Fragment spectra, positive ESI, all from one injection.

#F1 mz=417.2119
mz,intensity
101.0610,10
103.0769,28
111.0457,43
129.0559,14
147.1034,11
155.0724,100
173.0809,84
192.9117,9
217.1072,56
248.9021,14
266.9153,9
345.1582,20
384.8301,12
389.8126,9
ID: Ion C20H33O9+, likely [M+H]+ of C20H32O9; structure open. A better scan would help confirm this. Estimated probability 0.81. tR 0.2 min.
Peak formulas, by exact mass: 101.0610: C5H9O2+; 103.0769: C5H11O2+; 111.0457: C6H7O2+; 129.0559: C6H9O3+; 173.0809: C8H13O4+; 217.1072: C10H17O5+; 345.1582: C16H25O8+

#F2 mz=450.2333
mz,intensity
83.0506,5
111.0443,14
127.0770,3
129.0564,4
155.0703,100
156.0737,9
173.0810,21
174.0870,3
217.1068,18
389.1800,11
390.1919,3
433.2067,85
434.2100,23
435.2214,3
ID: [M+NH4]+ of C20H32O10, probably 1,4,7,14,17,20-hexaoxacyclohexacosane-8,13,21,26-tetrone, O=C1CCCCC(=O)OCCOCCOC(=O)CCCCC(=O)OCCOCCO1. Class: Carboxylic acids and derivatives. Estimated probability 0.74. tR 0.2 min.
Structure candidates for C20H32O10 [M+NH4]+, most likely first: 1,4,7,14,17,20-hexaoxacyclohexacosane-8,13,21,26-tetrone, O=C1CCCCC(=O)OCCOCCOC(=O)CCCCC(=O)OCCOCCO1 (74%); something else (26%)
Peak formulas, by exact mass: 83.0506: C5H7O+; 111.0443: C6H7O2+; 129.0564: C6H9O3+; 173.0810: C8H13O4+; 217.1068: C10H17O5+; 389.1800: C18H29O9+; 433.2067: C20H33O10+

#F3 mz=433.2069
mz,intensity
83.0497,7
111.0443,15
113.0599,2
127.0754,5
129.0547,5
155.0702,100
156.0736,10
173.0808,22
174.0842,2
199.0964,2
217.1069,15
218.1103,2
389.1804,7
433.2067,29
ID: Tentatively 1,4,7,14,17,20-hexaoxacyclohexacosane-8,13,21,26-tetrone, O=C1CCCCC(=O)OCCOCCOC(=O)CCCCC(=O)OCCOCCO1 (C20H32O10, [M+H]+). Class: Carboxylic acids and derivatives. Estimated probability 0.67. tR 0.2 min.
Structure candidates for C20H32O10 [M+H]+, most likely first: 1,4,7,14,17,20-hexaoxacyclohexacosane-8,13,21,26-tetrone, O=C1CCCCC(=O)OCCOCCOC(=O)CCCCC(=O)OCCOCCO1 (67%); something else (33%)
Peak formulas, by exact mass: 83.0497: C5H7O+; 111.0443: C6H7O2+; 127.0754: C7H11O2+; 129.0547: C6H9O3+; 173.0808: C8H13O4+; 217.1069: C10H17O5+; 389.1804: C18H29O9+; 433.2067: precursor

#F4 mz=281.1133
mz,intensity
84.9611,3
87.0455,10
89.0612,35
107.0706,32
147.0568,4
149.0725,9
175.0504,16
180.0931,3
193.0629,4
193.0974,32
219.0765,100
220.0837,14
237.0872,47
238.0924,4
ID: Best ion formula, uncertain: C13H17N2O5+. A better scan would help confirm this. Estimated probability 0.66. tR 0.3 min.
Structure candidates for C13H18N2O6 [M+H-H2O]+, most likely first: Cc1ccc(NC(=O)OCCO)cc1NC(=O)OCCO (21%); something else (79%)
Peak formulas, by exact mass: 87.0455: C4H7O2+; 89.0612: C4H9O2+; 107.0706: C4H11O3+; 147.0568: C8H7N2O+; 149.0725: C8H9N2O+; 175.0504: C9H7N2O2+; 193.0974: C10H13N2O2+; 219.0765: C11H11N2O3+; 237.0872: C11H13N2O4+

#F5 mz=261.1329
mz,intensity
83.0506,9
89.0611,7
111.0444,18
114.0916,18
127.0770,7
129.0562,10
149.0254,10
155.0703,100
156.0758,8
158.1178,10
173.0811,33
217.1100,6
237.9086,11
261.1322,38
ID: Reads as magnesium adduct ion (MgC12H19N3O2+). Estimated probability 0.65. tR 0.3 min.

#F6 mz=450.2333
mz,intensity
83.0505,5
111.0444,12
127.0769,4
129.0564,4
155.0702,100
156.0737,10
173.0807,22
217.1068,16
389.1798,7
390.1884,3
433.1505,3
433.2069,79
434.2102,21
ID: [M+NH4]+ of C20H32O10, probably 1,4,7,14,17,20-hexaoxacyclohexacosane-8,13,21,26-tetrone, O=C1CCCCC(=O)OCCOCCOC(=O)CCCCC(=O)OCCOCCO1. Class: Carboxylic acids and derivatives. Estimated probability 0.74. tR 0.3 min.
Structure candidates for C20H32O10 [M+NH4]+, most likely first: 1,4,7,14,17,20-hexaoxacyclohexacosane-8,13,21,26-tetrone, O=C1CCCCC(=O)OCCOCCOC(=O)CCCCC(=O)OCCOCCO1 (74%); something else (26%)
Peak formulas, by exact mass: 83.0505: C5H7O+; 111.0444: C6H7O2+; 129.0564: C6H9O3+; 173.0807: C8H13O4+; 217.1068: C10H17O5+; 389.1798: C18H29O9+; 433.2069: C20H33O10+

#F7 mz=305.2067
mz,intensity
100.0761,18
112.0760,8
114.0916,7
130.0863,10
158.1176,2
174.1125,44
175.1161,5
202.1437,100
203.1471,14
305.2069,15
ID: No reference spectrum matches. Ranked ion formulas (unconfirmed): C14H29N2O5+ (82% of fragment height). If right, neutral C14H28N2O5, [M+H]+. If C14H29N2O5+: main product ions: 202.1437 C10H20NO3+, 174.1125 C8H16NO3+, 130.0863 C6H12NO2+, 114.0916 C6H12NO+, 112.0760 C6H10NO+, 100.0761 C5H10NO+. tR 0.3 min.

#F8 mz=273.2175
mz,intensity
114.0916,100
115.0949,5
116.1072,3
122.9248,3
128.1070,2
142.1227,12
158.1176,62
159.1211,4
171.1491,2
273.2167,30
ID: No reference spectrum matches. Ranked ion formulas (unconfirmed): C14H29N2O3+ (74% of fragment height). If right, neutral C14H28N2O3, [M+H]+. If C14H29N2O3+: peaks explained: 158.1176 C8H16NO2+, 142.1227 C8H16NO+, 114.0916 C6H12NO+. tR 0.3 min.

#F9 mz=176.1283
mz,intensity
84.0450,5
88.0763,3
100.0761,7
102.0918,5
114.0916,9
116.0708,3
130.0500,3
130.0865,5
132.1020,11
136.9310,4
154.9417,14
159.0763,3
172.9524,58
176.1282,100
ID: Ion C8H18NO3+, likely [M+H]+ of C8H17NO3; structure open. tR 0.4 min.

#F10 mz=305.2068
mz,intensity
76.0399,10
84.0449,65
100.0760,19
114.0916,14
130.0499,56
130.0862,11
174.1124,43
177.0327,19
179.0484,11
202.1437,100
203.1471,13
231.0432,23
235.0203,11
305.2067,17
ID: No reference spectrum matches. No formula scored well. Low-mass fragments fit 84.0449 C4H6NO+, 76.0399 C2H6NO2+. tR 0.4 min.

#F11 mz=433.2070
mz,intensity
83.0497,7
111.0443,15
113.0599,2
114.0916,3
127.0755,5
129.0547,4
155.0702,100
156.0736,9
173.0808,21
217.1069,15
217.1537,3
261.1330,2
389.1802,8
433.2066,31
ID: Tentatively 1,4,7,14,17,20-hexaoxacyclohexacosane-8,13,21,26-tetrone, O=C1CCCCC(=O)OCCOCCOC(=O)CCCCC(=O)OCCOCCO1 (C20H32O10, [M+H]+). Class: Carboxylic acids and derivatives. Estimated probability 0.67. tR 0.4 min.
Structure candidates for C20H32O10 [M+H]+, most likely first: 1,4,7,14,17,20-hexaoxacyclohexacosane-8,13,21,26-tetrone, O=C1CCCCC(=O)OCCOCCOC(=O)CCCCC(=O)OCCOCCO1 (67%); something else (33%)
Peak formulas, by exact mass: 83.0497: C5H7O+; 111.0443: C6H7O2+; 127.0755: C7H11O2+; 129.0547: C6H9O3+; 173.0808: C8H13O4+; 217.1069: C10H17O5+; 389.1802: C18H29O9+; 433.2066: precursor

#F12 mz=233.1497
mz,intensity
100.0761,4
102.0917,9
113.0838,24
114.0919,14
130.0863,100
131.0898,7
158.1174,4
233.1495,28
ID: Ion C10H21N2O4+, likely [M+H]+ of C10H20N2O4; structure open. Estimated probability 0.88. tR 0.4 min.
Structure candidates for C10H20N2O4 [M+H]+, most likely first: [O-][N+]1(CC[N+]2([O-])CCOCC2)CCOCC1 (in silico) (12%); something else (88%)
Peak formulas, by exact mass: 100.0761: C5H10NO+; 102.0917: C5H12NO+; 114.0919: C6H12NO+; 130.0863: C6H12NO2+; 233.1495: precursor

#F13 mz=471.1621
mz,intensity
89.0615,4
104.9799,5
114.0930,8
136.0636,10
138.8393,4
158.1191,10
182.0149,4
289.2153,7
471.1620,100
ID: Best ion formula, uncertain: C20H32KO10+. Another ion of the same compound would help confirm this. tR 0.5 min.

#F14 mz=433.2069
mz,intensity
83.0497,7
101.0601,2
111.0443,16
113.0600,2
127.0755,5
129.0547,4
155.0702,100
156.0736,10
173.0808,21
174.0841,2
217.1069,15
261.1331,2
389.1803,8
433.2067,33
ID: Tentatively 1,4,7,14,17,20-hexaoxacyclohexacosane-8,13,21,26-tetrone, O=C1CCCCC(=O)OCCOCCOC(=O)CCCCC(=O)OCCOCCO1 (C20H32O10, [M+H]+). Class: Carboxylic acids and derivatives. Estimated probability 0.67. tR 0.5 min.
Structure candidates for C20H32O10 [M+H]+, most likely first: 1,4,7,14,17,20-hexaoxacyclohexacosane-8,13,21,26-tetrone, O=C1CCCCC(=O)OCCOCCOC(=O)CCCCC(=O)OCCOCCO1 (67%); something else (33%)
Peak formulas, by exact mass: 83.0497: C5H7O+; 111.0443: C6H7O2+; 127.0755: C7H11O2+; 129.0547: C6H9O3+; 173.0808: C8H13O4+; 217.1069: C10H17O5+; 389.1803: C18H29O9+; 433.2067: precursor

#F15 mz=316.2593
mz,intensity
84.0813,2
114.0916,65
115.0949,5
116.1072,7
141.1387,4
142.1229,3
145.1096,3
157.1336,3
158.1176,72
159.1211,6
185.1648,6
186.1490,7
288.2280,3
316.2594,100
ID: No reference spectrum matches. Ranked ion formulas (unconfirmed): C16H34N3O3+ (87% of fragment height). If right, neutral C16H33N3O3, [M+H]+. If C16H34N3O3+: fragments: 288.2280 C14H30N3O3+, 186.1490 C10H20NO2+, 185.1648 C10H21N2O+, 158.1176 C8H16NO2+, 157.1336 C8H17N2O+, 141.1387 C8H17N2+, 116.1072 C6H14NO+, 114.0916 C6H12NO+. tR 0.5 min.

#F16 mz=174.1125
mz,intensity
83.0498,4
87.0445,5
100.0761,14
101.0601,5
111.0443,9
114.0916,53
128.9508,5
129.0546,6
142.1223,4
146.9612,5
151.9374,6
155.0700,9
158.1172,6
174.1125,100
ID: Ion C8H16NO3+, likely [M+H]+ of C8H15NO3; structure open. Estimated probability 0.87. tR 0.5 min.
Peak formulas, by exact mass: 83.0498: C5H7O+; 87.0445: C4H7O2+; 100.0761: C5H10NO+; 101.0601: C5H9O2+; 111.0443: C6H7O2+; 114.0916: C6H12NO+; 129.0546: C6H9O3+; 174.1125: precursor

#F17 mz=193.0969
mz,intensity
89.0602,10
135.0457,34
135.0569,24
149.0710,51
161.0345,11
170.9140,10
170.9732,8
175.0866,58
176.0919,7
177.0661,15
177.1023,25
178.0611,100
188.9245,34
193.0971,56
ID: Ion C10H13N2O2+, likely [M+H]+ of C10H12N2O2; structure open. Estimated probability 0.86. tR 0.6 min.
Peak formulas, by exact mass: 135.0457: C8H7O2+; 135.0569: C7H7N2O+; 149.0710: C8H9N2O+; 175.0866: C10H11N2O+; 177.0661: C9H9N2O2+; 193.0971: precursor

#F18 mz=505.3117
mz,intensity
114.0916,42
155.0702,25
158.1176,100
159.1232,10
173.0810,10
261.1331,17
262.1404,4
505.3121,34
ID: Best ion formula, uncertain: C24H45N2O9+. Estimated probability 0.50. tR 0.6 min.
Peak formulas, by exact mass: 114.0916: C6H12NO+; 158.1176: C8H16NO2+; 173.0810: C8H13O4+; 261.1331: C12H21O6+; 505.3121: precursor

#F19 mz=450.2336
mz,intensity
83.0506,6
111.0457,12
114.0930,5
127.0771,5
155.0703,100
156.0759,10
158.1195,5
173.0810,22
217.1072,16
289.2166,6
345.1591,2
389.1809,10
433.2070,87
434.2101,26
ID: [M+NH4]+ of C20H32O10, probably 1,4,7,14,17,20-hexaoxacyclohexacosane-8,13,21,26-tetrone, O=C1CCCCC(=O)OCCOCCOC(=O)CCCCC(=O)OCCOCCO1. Estimated probability 0.74. tR 0.6 min.
Structure candidates for C20H32O10 [M+NH4]+, most likely first: 1,4,7,14,17,20-hexaoxacyclohexacosane-8,13,21,26-tetrone, O=C1CCCCC(=O)OCCOCCOC(=O)CCCCC(=O)OCCOCCO1 (74%); something else (26%)
Peak formulas, by exact mass: 83.0506: C5H7O+; 111.0457: C6H7O2+; 173.0810: C8H13O4+; 217.1072: C10H17O5+; 289.2166: C19H29O2+; 389.1809: C18H29O9+; 433.2070: C20H33O10+

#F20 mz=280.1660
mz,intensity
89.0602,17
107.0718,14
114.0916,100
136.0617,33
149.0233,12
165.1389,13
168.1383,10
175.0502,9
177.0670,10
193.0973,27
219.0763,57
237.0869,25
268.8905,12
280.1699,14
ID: Best ion formula, uncertain: C14H22N3O3+. Estimated probability 0.79. tR 0.6 min.
Peak formulas, by exact mass: 107.0718: C4H11O3+; 114.0916: C6H12NO+; 149.0233: C8H5O3+; 165.1389: C10H17N2+; 168.1383: C10H18NO+; 177.0670: C9H9N2O2+; 193.0973: C10H13N2O2+

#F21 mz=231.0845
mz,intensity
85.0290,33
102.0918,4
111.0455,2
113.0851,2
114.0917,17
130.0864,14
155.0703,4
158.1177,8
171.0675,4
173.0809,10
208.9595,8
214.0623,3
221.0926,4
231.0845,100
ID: Ion C9H12N4NaO2+, likely [M+Na]+ of C9H12N4O2; structure open. A better scan would help confirm this. Estimated probability 0.71. tR 0.6 min.
Peak formulas, by exact mass: 85.0290: C4H5O2+; 111.0455: C6H7O2+; 114.0917: C6H12NO+; 171.0675: C9H7N4+; 173.0809: C7H10N4Na+; 231.0845: precursor

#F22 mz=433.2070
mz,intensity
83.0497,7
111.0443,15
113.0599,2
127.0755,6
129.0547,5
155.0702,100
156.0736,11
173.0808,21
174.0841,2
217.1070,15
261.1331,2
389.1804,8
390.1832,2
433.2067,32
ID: Tentatively 1,4,7,14,17,20-hexaoxacyclohexacosane-8,13,21,26-tetrone, O=C1CCCCC(=O)OCCOCCOC(=O)CCCCC(=O)OCCOCCO1 (C20H32O10, [M+H]+). Class: Carboxylic acids and derivatives. Estimated probability 0.67. tR 0.6 min.
Structure candidates for C20H32O10 [M+H]+, most likely first: 1,4,7,14,17,20-hexaoxacyclohexacosane-8,13,21,26-tetrone, O=C1CCCCC(=O)OCCOCCOC(=O)CCCCC(=O)OCCOCCO1 (67%); something else (33%)
Peak formulas, by exact mass: 83.0497: C5H7O+; 111.0443: C6H7O2+; 127.0755: C7H11O2+; 129.0547: C6H9O3+; 173.0808: C8H13O4+; 217.1070: C10H17O5+; 389.1804: C18H29O9+; 433.2067: precursor

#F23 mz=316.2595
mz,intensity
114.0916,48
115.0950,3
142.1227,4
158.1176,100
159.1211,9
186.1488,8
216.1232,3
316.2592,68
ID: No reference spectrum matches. Ranked ion formulas (unconfirmed): C16H34N3O3+ (81% of fragment height). If right, neutral C16H33N3O3, [M+H]+. If C16H34N3O3+: fragments: 186.1488 C10H20NO2+, 158.1176 C8H16NO2+, 114.0916 C6H12NO+. tR 0.6 min.

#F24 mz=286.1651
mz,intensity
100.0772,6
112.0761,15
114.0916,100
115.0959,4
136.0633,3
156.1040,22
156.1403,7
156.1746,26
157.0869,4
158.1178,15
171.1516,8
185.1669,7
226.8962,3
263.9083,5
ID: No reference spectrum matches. Ranked ion formulas (unconfirmed): C14H24NO5+ (58% of fragment height). If C14H24NO5+: main product ions: 158.1178 C8H16NO2+, 156.1746 C10H22N+, 114.0916 C6H12NO+, 112.0761 C6H10NO+, 100.0772 C5H10NO+. tR 0.6 min.

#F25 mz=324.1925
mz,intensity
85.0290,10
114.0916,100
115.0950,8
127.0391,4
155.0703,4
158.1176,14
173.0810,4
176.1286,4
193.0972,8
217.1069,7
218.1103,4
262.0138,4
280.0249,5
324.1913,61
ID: Ion C16H26N3O4+, likely [M+H]+ of C16H25N3O4; structure open. Estimated probability 0.88. tR 0.6 min.
Peak formulas, by exact mass: 85.0290: C4H5O2+; 114.0916: C6H12NO+; 158.1176: C8H16NO2+; 173.0810: C8H13O4+; 176.1286: C8H18NO3+; 193.0972: C10H13N2O2+; 324.1913: precursor

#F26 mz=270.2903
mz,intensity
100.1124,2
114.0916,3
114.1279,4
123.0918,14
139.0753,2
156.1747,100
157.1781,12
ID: Best ion formula, uncertain: C16H36N3+. Estimated probability 0.61. tR 0.6 min.
Peak formulas, by exact mass: 114.1279: C7H16N+; 156.1747: C10H22N+

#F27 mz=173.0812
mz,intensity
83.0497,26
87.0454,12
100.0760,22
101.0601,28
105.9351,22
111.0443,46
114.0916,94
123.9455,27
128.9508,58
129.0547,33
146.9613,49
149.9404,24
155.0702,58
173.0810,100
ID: Ion formula C8H13O4+; adduct and structure open. A better scan would help confirm this. tR 0.7 min.

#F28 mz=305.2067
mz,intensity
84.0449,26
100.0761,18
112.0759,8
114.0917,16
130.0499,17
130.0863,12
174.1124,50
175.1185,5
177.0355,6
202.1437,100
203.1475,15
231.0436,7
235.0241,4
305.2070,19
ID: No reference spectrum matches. Ranked ion formulas (unconfirmed): C14H29N2O5+ (67% of fragment height). If right, neutral C14H28N2O5, [M+H]+. If C14H29N2O5+: main product ions: 202.1437 C10H20NO3+, 174.1124 C8H16NO3+, 130.0863 C6H12NO2+, 130.0499 C5H8NO3+, 114.0917 C6H12NO+, 112.0759 C6H10NO+, 100.0761 C5H10NO+, 84.0449 C4H6NO+. tR 0.7 min.

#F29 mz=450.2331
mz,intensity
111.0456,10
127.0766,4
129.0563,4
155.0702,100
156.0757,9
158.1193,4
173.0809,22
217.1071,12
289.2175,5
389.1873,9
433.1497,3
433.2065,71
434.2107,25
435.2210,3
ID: [M+NH4]+ of C20H32O10, probably 1,4,7,14,17,20-hexaoxacyclohexacosane-8,13,21,26-tetrone, O=C1CCCCC(=O)OCCOCCOC(=O)CCCCC(=O)OCCOCCO1. Class: Carboxylic acids and derivatives. Estimated probability 0.74. tR 0.7 min.
Structure candidates for C20H32O10 [M+NH4]+, most likely first: 1,4,7,14,17,20-hexaoxacyclohexacosane-8,13,21,26-tetrone, O=C1CCCCC(=O)OCCOCCOC(=O)CCCCC(=O)OCCOCCO1 (74%); something else (26%)
Peak formulas, by exact mass: 111.0456: C6H7O2+; 173.0809: C8H13O4+; 217.1071: C10H17O5+; 289.2175: C19H29O2+; 433.2065: C20H33O10+

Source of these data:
Species: Homo sapiens
Mass spectrometer: Q Exactive
Preparation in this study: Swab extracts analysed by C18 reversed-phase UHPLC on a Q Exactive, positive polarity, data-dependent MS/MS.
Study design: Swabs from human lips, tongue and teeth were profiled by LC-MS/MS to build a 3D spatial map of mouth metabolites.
Method: C18 RP-UHPLC, Q Exactive, positive mode
Material: mouth swab
Data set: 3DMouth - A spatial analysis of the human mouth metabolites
